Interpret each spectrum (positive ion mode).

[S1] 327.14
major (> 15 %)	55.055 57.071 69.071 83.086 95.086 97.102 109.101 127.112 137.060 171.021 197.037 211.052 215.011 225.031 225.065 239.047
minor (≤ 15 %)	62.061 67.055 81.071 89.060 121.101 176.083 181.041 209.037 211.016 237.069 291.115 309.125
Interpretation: Reads as calcium adduct ion (CaC16H28O2Cl+). Observed at 7.1 min.

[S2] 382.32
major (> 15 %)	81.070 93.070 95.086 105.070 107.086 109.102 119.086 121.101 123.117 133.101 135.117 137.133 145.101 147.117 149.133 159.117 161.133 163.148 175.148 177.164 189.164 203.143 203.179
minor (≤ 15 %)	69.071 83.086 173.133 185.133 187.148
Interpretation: Tentative composition C27H41O+. The selected precursor is its M+1 isotope peak. Observed at 7.1 min.

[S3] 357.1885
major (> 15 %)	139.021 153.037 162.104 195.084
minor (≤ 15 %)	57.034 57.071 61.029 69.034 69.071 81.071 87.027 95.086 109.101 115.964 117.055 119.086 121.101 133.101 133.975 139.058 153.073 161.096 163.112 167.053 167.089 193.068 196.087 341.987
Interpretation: Low-mass fragments fit 133.101 C10H13+, 117.055 C5H9O3+, 109.101 C8H13+, 69.034 C4H5O+. Observed at 7.2 min.

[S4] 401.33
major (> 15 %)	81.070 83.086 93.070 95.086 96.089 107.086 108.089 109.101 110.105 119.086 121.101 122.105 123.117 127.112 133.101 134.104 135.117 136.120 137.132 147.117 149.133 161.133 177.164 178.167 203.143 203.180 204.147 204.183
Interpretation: Low-mass fragments fit 161.133 C12H17+, 149.133 C11H17+, 147.117 C11H15+, 137.132 C10H17+, 135.117 C10H15+, 133.101 C10H13+, 127.112 C8H15O+, 123.117 C9H15+, 119.086 C9H11+, 109.101 C8H13+, 107.086 C8H11+, 95.086 C7H11+, 93.070 C7H9+, 83.086 C6H11+, 81.070 C6H9+. Observed at 7.2 min.

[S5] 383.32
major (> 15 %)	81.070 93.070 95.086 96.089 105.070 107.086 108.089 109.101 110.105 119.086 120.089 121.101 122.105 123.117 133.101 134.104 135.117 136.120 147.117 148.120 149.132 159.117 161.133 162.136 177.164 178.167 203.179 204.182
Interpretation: Low-mass fragments fit 161.133 C12H17+, 159.117 C12H15+, 149.132 C11H17+, 147.117 C11H15+, 135.117 C10H15+, 133.101 C10H13+, 123.117 C9H15+, 119.086 C9H11+, 109.101 C8H13+, 107.086 C8H11+, 105.070 C8H9+, 95.086 C7H11+, 93.070 C7H9+, 81.070 C6H9+. Observed at 7.2 min.

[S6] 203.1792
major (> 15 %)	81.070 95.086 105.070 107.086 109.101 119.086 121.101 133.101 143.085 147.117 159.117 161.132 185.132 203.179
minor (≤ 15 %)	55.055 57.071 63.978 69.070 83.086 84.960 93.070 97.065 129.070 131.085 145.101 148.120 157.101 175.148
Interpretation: Low-mass fragments fit 161.132 C12H17+, 159.117 C12H15+, 147.117 C11H15+, 145.101 C11H13+, 133.101 C10H13+, 119.086 C9H11+, 109.101 C8H13+, 107.086 C8H11+, 105.070 C8H9+, 95.086 C7H11+, 93.070 C7H9+, 83.086 C6H11+, 81.070 C6H9+, 69.070 C5H9+. Observed at 7.2 min.

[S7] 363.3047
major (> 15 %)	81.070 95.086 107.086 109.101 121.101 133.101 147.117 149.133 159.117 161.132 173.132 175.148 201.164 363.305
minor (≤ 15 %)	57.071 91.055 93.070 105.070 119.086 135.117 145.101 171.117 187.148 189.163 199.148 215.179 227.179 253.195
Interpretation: Low-mass fragments fit 173.132 C13H17+, 171.117 C13H15+, 161.132 C12H17+, 159.117 C12H15+, 149.133 C11H17+, 147.117 C11H15+, 145.101 C11H13+, 135.117 C10H15+, 133.101 C10H13+, 119.086 C9H11+, 109.101 C8H13+, 107.086 C8H11+, 105.070 C8H9+, 95.086 C7H11+, 93.070 C7H9+, 91.055 C7H7+, 81.070 C6H9+, 57.071 C4H9+. Observed at 7.2 min.

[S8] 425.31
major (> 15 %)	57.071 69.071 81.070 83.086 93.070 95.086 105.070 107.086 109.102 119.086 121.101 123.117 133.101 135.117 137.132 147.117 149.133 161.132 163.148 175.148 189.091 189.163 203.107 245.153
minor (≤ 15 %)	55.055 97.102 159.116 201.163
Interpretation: Low-mass fragments fit 163.148 C12H19+, 161.132 C12H17+, 149.133 C11H17+, 147.117 C11H15+, 137.132 C10H17+, 135.117 C10H15+, 133.101 C10H13+, 123.117 C9H15+, 119.086 C9H11+, 109.102 C8H13+, 107.086 C8H11+, 105.070 C8H9+, 97.102 C7H13+, 95.086 C7H11+, 93.070 C7H9+, 83.086 C6H11+, 81.070 C6H9+, 69.071 C5H9+, 57.071 C4H9+, 55.055 C4H7+. Observed at 7.2 min.

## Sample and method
Organism or sample type: Euphorbiaceae
Mass spectrometer: Q-Exactive Plus
Preparation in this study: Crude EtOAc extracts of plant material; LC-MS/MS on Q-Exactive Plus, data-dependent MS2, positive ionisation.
Extract: ethyl acetate
Material: plant crude extract
Method: Q-Exactive Plus, ddMS2, positive mode
Setting: New Caledonia
Project: New Caledonian Euphorbiaceae part2
